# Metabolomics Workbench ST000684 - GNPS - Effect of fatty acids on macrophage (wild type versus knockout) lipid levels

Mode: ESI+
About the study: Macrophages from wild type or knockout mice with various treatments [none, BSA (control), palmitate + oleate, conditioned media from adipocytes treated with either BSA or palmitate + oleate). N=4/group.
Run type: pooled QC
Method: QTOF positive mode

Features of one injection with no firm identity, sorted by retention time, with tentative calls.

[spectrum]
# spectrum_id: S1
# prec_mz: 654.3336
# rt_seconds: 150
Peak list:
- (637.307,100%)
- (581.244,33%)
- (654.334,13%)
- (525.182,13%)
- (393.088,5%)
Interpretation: [M+NH4]+ of C33H50O8P2; best candidate, uncertain: CC(C)(C)c1ccc(OP2(=O)OCC3(CO2)COP(=O)(Oc2ccc(C(C)(C)C)cc2C(C)(C)C)OC3)c(C(C)(C)C)c1. Estimated probability 0.63.
Chance of each structure for C33H50O8P2 [M+NH4]+: CC(C)(C)c1ccc(OP2(=O)OCC3(CO2)COP(=O)(Oc2ccc(C(C)(C)C)cc2C(C)(C)C)OC3)c(C(C)(C)C)c1 (0.63); none of these (0.37)
Annotated peaks: 525.182: C25H35O8P2+; 581.244: C29H43O8P2+ (loss of C4H11N); 637.307: C33H51O8P2+ (loss of NH3); 654.334: precursor

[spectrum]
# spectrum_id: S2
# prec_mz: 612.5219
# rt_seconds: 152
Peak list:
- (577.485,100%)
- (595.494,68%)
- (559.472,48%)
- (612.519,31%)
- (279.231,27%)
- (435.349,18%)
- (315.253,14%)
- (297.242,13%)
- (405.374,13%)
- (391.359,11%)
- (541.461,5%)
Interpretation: Likely formula C36H66O6 ([M+NH4]+, ion C36H70NO6+). Estimated probability 0.86.
Annotated peaks: 279.231: C18H31O2+; 297.242: C18H33O3+; 315.253: C18H35O4+; 405.374: C27H49O2+; 541.461: C36H61O3+ (loss of H9NO3); 559.472: C36H63O4+ (loss of 2 H2O + NH3); 577.485: C36H65O5+ (loss of H2O + NH3); 595.494: C36H67O6+ (loss of NH3); 612.519: precursor

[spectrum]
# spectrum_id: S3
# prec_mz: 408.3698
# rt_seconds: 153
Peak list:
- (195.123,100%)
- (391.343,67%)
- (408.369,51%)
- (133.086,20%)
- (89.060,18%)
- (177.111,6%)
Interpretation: [M+NH4]+ of C22H46O5; a weak lead is 2-[2-[2-(2-tetradecoxyethoxy)ethoxy]ethoxy]ethanol, CCCCCCCCCCCCCCOCCOCCOCCOCCO or something close to it. Class: Organooxygen compounds. Estimated probability 0.51.
Chance of each structure for C22H46O5 [M+NH4]+: 2-[2-[2-(2-tetradecoxyethoxy)ethoxy]ethoxy]ethanol, CCCCCCCCCCCCCCOCCOCCOCCOCCO (0.51); none of these (0.49)
Annotated peaks: 195.123: C8H19O5+; 391.343: C22H47O5+ (loss of NH3); 408.369: precursor

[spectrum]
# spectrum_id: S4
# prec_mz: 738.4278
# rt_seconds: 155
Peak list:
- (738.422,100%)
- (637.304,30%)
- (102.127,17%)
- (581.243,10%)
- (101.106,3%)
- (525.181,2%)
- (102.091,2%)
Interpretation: Small ions: 102.127 C6H16N+. Tentative formulas, best first: C35H64NO15+ (83% of fragment height). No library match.

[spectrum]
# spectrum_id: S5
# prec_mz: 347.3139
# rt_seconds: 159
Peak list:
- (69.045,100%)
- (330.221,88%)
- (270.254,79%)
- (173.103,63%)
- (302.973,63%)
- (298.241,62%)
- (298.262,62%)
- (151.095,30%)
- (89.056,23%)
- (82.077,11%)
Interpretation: Best ion formula, uncertain: C20H43O4+. A better scan would help confirm this.

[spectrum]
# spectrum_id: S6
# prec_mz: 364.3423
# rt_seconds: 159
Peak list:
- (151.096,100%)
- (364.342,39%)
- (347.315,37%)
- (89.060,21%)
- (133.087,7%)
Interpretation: [M+NH4]+ of C20H42O4; probably 2-[2-(2-tetradecoxyethoxy)ethoxy]ethanol, CCCCCCCCCCCCCCOCCOCCOCCO or a near isomer. Class: Organooxygen compounds. Estimated probability 0.72.
Chance of each structure for C20H42O4 [M+NH4]+: 2-[2-(2-tetradecoxyethoxy)ethoxy]ethanol, CCCCCCCCCCCCCCOCCOCCOCCO (0.72); none of these (0.28)
Annotated peaks: 151.096: C6H15O4+; 347.315: C20H43O4+ (loss of NH3); 364.342: precursor

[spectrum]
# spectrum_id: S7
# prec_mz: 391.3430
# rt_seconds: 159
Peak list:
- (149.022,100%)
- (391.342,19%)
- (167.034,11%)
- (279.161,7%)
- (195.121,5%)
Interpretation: Best ion formula, uncertain: C22H47O5+. Another ion of the same compound would help confirm this.

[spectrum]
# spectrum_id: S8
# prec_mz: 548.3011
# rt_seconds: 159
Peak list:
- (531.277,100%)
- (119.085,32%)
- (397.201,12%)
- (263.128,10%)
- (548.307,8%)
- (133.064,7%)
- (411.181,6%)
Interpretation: Likely formula C33H38O6 ([M+NH4]+, ion C33H42NO6+).

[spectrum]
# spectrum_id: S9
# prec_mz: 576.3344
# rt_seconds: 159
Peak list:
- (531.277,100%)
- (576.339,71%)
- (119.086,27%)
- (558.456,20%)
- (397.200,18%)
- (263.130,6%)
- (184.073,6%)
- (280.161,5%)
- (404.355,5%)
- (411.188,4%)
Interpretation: Precursor loses C2H7N to 531.277. Small ions: 119.086 C9H11+. No confident formula. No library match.

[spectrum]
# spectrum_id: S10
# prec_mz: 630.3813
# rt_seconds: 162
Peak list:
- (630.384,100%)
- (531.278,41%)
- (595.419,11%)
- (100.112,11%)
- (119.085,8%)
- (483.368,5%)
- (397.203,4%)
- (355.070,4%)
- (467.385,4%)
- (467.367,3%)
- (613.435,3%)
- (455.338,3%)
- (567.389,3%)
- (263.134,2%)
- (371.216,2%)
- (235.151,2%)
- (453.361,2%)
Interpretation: Small ions: 119.085 C9H11+, 100.112 C6H14N+. No confident formula. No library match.

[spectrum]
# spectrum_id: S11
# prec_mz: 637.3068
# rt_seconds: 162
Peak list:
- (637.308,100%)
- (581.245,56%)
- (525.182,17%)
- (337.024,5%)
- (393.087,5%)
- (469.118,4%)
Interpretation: Best ion formula, uncertain: C33H51O8P2+. Another ion of the same compound would help confirm this. Estimated probability 0.75.
Annotated peaks: 393.087: C15H23O8P2+; 469.118: C21H27O8P2+; 525.182: C25H35O8P2+; 581.245: C29H43O8P2+ (loss of C4H8); 637.308: precursor

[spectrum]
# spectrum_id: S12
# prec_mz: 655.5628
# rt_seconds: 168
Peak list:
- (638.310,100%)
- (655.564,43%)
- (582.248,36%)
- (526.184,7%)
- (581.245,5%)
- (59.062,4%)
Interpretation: Best ion formula, uncertain: C38H75N2O6+. Another ion of the same compound would help confirm this. Some main peaks are unassigned, so the spectrum may be mixed.

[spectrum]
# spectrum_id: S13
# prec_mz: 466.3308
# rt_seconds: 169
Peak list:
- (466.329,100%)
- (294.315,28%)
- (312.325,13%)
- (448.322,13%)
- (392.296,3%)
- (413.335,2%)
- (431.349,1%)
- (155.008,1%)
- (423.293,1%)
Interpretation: A weak lead: LPE O-18:1, C23H48NO6P, [M+H]+. Another ion of the same compound would help confirm this. Estimated probability 0.51.
Annotated peaks: 294.315: C20H40N+; 312.325: C20H42NO+; 466.329: precursor

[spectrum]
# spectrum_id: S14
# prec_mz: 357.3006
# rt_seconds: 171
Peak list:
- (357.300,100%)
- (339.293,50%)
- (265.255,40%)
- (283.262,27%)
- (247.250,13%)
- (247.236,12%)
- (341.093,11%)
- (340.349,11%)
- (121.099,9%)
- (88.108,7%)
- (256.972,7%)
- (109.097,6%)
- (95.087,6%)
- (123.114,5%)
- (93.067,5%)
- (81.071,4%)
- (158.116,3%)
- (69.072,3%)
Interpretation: Ion formula C21H41O4+; adduct and structure open. A better scan would help confirm this.

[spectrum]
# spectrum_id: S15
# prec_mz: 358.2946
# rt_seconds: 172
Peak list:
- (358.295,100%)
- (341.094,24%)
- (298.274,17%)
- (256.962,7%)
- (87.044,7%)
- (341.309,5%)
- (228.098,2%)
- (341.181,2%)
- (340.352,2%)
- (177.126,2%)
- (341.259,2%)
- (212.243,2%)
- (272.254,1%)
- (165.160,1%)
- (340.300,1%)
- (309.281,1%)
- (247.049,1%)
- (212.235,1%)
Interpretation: Ion formula C20H40NO4+; adduct and structure open. A better scan would help confirm this.

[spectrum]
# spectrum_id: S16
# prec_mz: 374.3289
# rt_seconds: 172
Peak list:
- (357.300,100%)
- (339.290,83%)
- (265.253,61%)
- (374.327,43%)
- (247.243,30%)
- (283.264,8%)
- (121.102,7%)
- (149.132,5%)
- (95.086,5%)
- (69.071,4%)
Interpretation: Likely the lipid MG 18:1 (C21H40O4, [M+NH4]+). Estimated probability 0.90.
Annotated peaks: 95.086: C7H11+; 121.102: C9H13+; 149.132: C11H17+; 247.243: C18H31+; 265.253: C18H33O+; 283.264: C18H35O2+ (loss of C3H9NO2); 339.290: C21H39O3+ (loss of H2O + NH3); 357.300: C21H41O4+ (loss of NH3); 374.327: precursor

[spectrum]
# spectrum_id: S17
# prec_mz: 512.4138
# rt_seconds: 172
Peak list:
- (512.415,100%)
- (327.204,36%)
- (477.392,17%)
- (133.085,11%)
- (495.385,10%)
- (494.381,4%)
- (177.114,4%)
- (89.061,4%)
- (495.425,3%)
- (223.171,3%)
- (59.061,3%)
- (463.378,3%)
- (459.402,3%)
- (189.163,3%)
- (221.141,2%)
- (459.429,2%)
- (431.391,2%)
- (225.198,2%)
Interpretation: Best ion formula, uncertain: C26H58NO8+. This spectrum alone may not be enough to confirm it.

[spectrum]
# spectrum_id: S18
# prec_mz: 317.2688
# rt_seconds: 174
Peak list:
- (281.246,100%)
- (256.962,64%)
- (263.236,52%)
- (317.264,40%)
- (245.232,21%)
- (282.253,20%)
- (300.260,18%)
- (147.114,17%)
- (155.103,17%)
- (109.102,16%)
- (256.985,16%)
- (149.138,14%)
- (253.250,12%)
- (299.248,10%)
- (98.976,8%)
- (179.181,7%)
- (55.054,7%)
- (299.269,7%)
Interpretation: Ion formula C18H37O4+; adduct and structure open. A better scan would help confirm this.

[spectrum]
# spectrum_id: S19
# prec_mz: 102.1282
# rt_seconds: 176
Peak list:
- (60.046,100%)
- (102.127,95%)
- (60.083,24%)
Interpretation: Best ion formula, uncertain: C6H16N+.

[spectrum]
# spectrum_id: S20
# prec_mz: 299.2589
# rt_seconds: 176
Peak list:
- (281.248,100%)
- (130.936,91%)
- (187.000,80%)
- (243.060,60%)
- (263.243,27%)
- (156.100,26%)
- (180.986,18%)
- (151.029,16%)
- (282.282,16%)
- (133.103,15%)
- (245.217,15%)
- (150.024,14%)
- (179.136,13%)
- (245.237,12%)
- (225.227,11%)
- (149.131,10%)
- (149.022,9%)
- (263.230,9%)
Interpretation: Best ion formula, uncertain: C18H35O3+. A better scan would help confirm this. Some main peaks are unassigned, so the spectrum may be mixed.

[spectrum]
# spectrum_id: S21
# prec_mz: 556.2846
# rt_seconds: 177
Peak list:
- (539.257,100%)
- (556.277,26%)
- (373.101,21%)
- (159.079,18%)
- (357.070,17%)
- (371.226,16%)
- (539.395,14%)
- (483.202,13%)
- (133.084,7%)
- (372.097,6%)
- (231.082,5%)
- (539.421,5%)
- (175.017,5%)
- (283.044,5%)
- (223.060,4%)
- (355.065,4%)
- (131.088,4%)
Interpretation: Precursor loses NH3 to 539.257. Tentative formulas, best first: C26H42N3O10+ (74% of fragment height). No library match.

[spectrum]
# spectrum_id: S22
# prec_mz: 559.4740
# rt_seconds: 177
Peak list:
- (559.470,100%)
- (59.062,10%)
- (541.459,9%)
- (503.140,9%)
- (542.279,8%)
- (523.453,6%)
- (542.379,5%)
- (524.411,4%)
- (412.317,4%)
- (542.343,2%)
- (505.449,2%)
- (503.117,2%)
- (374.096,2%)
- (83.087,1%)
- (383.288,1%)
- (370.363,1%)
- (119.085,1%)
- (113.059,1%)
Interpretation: Best ion formula, uncertain: C36H63O4+.

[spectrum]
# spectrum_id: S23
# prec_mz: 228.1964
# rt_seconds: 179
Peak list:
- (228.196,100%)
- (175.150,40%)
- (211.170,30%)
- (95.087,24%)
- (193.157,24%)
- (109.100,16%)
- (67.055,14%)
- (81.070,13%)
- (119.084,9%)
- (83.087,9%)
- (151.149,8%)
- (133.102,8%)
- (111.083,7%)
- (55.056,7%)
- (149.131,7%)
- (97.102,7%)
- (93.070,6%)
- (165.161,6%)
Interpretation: Ion formula C13H26NO2+; adduct and structure open. A better scan would help confirm this.

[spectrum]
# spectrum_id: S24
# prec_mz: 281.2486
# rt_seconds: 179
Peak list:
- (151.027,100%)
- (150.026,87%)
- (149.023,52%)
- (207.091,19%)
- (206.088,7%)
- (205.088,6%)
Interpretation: Best ion formula, uncertain: C18H33O2+. This spectrum alone may not be enough to confirm it. Some main peaks are unassigned, so the spectrum may be mixed.

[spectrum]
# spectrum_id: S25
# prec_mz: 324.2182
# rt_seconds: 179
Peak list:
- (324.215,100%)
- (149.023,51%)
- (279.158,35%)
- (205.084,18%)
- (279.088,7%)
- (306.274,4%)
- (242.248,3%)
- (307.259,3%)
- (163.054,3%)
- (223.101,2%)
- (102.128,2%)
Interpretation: Best ion formula, uncertain: C18H30NO4+. A better scan would help confirm this. Estimated probability 0.89.
Annotated peaks: 102.128: C6H16N+; 149.023: C8H5O3+; 163.054: C13H7+; 279.158: C16H23O4+ (loss of C2H7N); 324.215: precursor
